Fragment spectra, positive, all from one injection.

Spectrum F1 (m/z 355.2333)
[59.0496,"190"(C3H7O+)  87.0440,"67"(C4H7O2+)  89.0597,"1000"(C4H9O2+)  92.9774,"12"  101.0595,"21"  103.0755,"88"(C5H11O2+)  107.0704,"24"  133.0858,"454"(C6H13O3+)  147.1015,"93"(C7H15O3+)  177.1122,"46"(C8H17O4+)  191.1279,"25"  333.7438,"12"  355.2307,"15"(C16H35O8+ (precursor))]
[M+H]+ of C16H34O8; a weak lead is COCCOCCOCCOCCOCCOCCOCCCO or something close to it. Confidence 0.51. It comes off at 2.8 min.
Chance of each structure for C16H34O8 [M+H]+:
  COCCOCCOCCOCCOCCOCCOCCOC (0.23)
  COCCOCCOCCOCCOCCOCCOCCCO (0.05)
  not listed (0.72)

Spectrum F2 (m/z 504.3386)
[54.0709,"21"  59.0496,"59"(C3H7O+)  87.0442,"121"(C4H7O2+)  87.9084,"39"  87.9143,"24"  89.0597,"1000"(C4H9O2+)  103.0752,"43"(C5H11O2+)  133.0859,"638"(C6H13O3+)  177.1124,"161"(C8H17O4+)  307.7584,"26"  498.0038,"24"]
Tentatively CCOCCOCCOCCOCCOCCOCCOCCOCCOCCOCCO (C22H46O11, [M+NH4]+). Likely class: Organooxygen compounds. Confidence 0.62. It comes off at 3.2 min.
Chance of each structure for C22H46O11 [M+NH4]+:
  CCOCCOCCOCCOCCOCCOCCOCCOCCOCCOCCO (0.62)
  OCCOCCOCCOCCOCCCCOCCOCCOCCOCCOCCO (0.03)
  not listed (0.35)

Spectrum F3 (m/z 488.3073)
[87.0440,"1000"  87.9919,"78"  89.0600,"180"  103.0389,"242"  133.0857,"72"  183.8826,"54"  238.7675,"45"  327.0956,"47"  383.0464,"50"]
Tentative formulas, best first: C21H46NO11+ 0.68. The first would be C21H42O11 as [M+NH4]+. If C21H46NO11+: assigned ions: 133.0857 C6H13O3+, 103.0389 C4H7O3+, 89.0600 C4H9O2+, 87.0440 C4H7O2+. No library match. It comes off at 3.3 min.

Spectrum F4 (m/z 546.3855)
[59.0497,"654"(C3H7O+)  73.0044,"41"  87.0442,"78"(C4H7O2+)  89.0597,"1000"(C4H9O2+)  101.0599,"60"(C5H9O2+)  103.0754,"352"(C5H11O2+)  105.1298,"44"  117.0546,"592"(C5H9O3+)  131.0700,"84"(C6H11O3+)  133.0857,"358"(C6H13O3+)  147.1017,"280"(C7H15O3+)  191.1272,"73"(C9H19O4+)  255.2747,"54"  385.3508,"67"  406.1302,"54"]
Tentative composition C25H56NO11+. Likely class: Organooxygen compounds. Confidence 0.61. It comes off at 3.8 min.
Chance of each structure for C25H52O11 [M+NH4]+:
  CCCCOCCOCCOCCOCCOCCOCCOCCOCCOCCOCCOC (0.24)
  not listed (0.76)

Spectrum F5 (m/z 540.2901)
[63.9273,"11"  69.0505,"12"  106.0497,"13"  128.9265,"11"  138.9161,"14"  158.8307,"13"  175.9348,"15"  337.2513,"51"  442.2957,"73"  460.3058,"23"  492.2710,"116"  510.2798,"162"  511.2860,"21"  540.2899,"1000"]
Precursor loses CH2O to 510.2798. Small ions: 106.0497 C3H8NO3+. Tentative formulas, best first: C28H47NO5PS+ 0.10. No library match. It comes off at 4.4 min.

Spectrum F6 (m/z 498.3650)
[57.0339,"178"(C3H5O+)  59.0496,"665"(C3H7O+)  65.9791,"35"  97.0648,"224"(C6H9O+)  115.0754,"1000"(C6H11O2+)  117.0910,"292"(C6H13O2+)  173.1178,"53"(C9H17O3+)  175.1329,"49"(C9H19O3+)  447.3402,"52"]
Ion C24H52NO9+, likely [M+NH4]+ of C24H48O9; structure open. Likely class: Organooxygen compounds. Confidence 0.87. It comes off at 4.8 min.

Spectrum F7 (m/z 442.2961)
[60.0448,"166"(C2H6NO+)  88.0393,"70"(C3H6NO2+)  95.0856,"81"(C7H11+)  106.0498,"1000"(C3H8NO3+)  107.0857,"84"(C8H11+)  145.1017,"75"(C11H13+)  157.1007,"70"(C12H13+)  159.1167,"73"(C12H15+)  187.1116,"67"(C13H15O+)  188.0924,"93"(C8H14NO4+)  199.1485,"67"(C15H19+)  209.1321,"340"(C16H17+)  213.1638,"162"(C16H21+)  223.1472,"67"  225.1630,"73"(C17H21+)  227.1426,"225"(C16H19O+)  243.1756,"72"  295.2412,"73"(C22H31+)  319.2414,"417"(C24H31+)  337.2525,"940"(C24H33O+)  338.2565,"176"  442.2959,"617"(C27H40NO4+ (precursor))]
Ion C27H40NO4+, likely [M+H-2H2O]+ of C27H43NO6; structure open. Confidence 0.85. It comes off at 4.8 min.
Chance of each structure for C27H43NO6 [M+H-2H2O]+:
  CC(CCC(=O)NC(CO)C(=O)O)C1CCC2=C3CCC4CC(O)CCC4(C)C3CC(O)C21C (in silico) (0.15)
  not listed (0.85)

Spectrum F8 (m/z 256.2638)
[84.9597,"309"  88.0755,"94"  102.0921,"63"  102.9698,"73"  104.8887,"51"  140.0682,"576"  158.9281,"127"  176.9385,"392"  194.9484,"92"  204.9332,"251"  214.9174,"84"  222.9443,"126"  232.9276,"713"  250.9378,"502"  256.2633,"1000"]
Ion formula C16H34NO+; adduct and structure open. Much of the strong signal is not assigned to this ion. It comes off at 5.0 min.

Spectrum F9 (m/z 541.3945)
[57.0339,"103"(C3H5O+)  59.0496,"1000"(C3H7O+)  117.0908,"319"(C6H13O2+)  175.1325,"101"(C9H19O3+)  266.0898,"24"  284.3474,"22"  332.7744,"21"]
[M+H]+ of C27H56O10, probably PPG (9), CC(O)COC(C)COC(C)COC(C)COC(C)COC(C)COC(C)COC(C)COC(C)CO. Likely class: Organooxygen compounds. Confidence 0.70. It comes off at 5.0 min.
Chance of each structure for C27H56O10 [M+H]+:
  PPG (9), CC(O)COC(C)COC(C)COC(C)COC(C)COC(C)COC(C)COC(C)COC(C)CO (0.70)
  not listed (0.30)

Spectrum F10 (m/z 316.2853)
[63.0313,"40"  76.0809,"37"  87.0441,"866"(C4H7O2+)  88.0759,"79"(C4H10NO+)  102.0914,"96"(C5H12NO+)  254.7174,"41"  256.2628,"514"(C16H34NO+ loss of C2H4O2)  257.2678,"50"  316.2840,"1000"(C18H38NO3+ (precursor))]
[M+H]+ of C18H37NO3; a weak lead is 2-[dodecyl(2-hydroxyethyl)amino]ethyl acetate, CCCCCCCCCCCCN(CCO)CCOC(C)=O or something close to it. Confidence 0.58. It comes off at 5.3 min.
Chance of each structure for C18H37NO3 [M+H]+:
  2-[dodecyl(2-hydroxyethyl)amino]ethyl acetate, CCCCCCCCCCCCN(CCO)CCOC(C)=O (0.58)
  not listed (0.42)

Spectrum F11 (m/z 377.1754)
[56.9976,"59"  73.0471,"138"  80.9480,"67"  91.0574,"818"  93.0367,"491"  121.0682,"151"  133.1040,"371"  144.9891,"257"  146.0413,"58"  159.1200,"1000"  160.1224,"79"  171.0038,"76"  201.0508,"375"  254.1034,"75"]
Small ions: 56.9976 C2HO2+. Tentative formulas, best first: C19H30NaO4S+ 0.11. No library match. It comes off at 6.7 min.

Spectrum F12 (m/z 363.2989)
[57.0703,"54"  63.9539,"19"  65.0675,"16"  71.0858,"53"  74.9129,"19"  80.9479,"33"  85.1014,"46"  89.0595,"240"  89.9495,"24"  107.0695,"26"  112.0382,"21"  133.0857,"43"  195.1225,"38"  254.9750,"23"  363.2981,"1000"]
Small ions: 133.0857 C6H13O3+, 89.0595 C4H9O2+, 85.1014 C6H13+, 71.0858 C5H11+, 57.0703 C4H9+. Commonly read as 133.0857 (polyethylene glycol unit), 89.0595 (polyethylene glycol unit), though other structures fit. No confident formula. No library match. It comes off at 7.1 min.

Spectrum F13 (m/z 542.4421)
[68.0695,"48"  79.9311,"59"  215.1279,"1000"(C11H19O4+)  245.2254,"54"  283.2624,"981"(C18H35O2+)  284.2663,"78"  464.2237,"55"  486.0457,"52"  542.4398,"264"(C31H60NO6+ (precursor))]
Tentative composition C31H60NO6+. Confidence 0.67. It comes off at 7.2 min.
Chance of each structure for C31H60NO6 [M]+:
  CCCCCCCCCCCCCCCC(=O)OCC[N+](C)(C)CCOC(=O)CCCCCCCC(=O)O (in silico) (0.15)
  not listed (0.85)

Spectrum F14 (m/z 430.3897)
[57.0702,"16"  69.0703,"12"  71.0859,"13"  80.9477,"14"  85.1012,"15"  111.1178,"10"  135.8334,"12"  194.0309,"10"  311.2936,"1000"(C20H39O2+)  312.2975,"113"  341.9484,"12"  342.6736,"10"  351.9640,"13"  354.2640,"12"  430.3887,"212"(C25H52NO4+ (precursor))]
Tentative composition C25H52NO4+. Confidence 0.87. It comes off at 7.3 min.
Chance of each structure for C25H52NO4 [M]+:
  bis(2-hydroxyethyl)-methyl-(2-octadecanoyloxyethyl)azanium, CCCCCCCCCCCCCCCCCC(=O)OCC[N+](C)(CCO)CCO (0.45)
  not listed (0.55)

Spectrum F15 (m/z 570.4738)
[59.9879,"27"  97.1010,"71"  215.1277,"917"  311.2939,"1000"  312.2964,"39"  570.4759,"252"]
Tentative formulas, best first: C33H64NO6+ 0.71. If C33H64NO6+: assigned ions: 311.2939 C20H39O2+, 215.1277 C11H19O4+, 97.1010 C7H13+. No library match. It comes off at 7.9 min.

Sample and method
Instrument: Q Exactive
Material: cholic acid conjugated with Ser
Run type: standard
Project: ONR Primary Bile acids
Tags: GNPS, Metabolomics, Bile acids
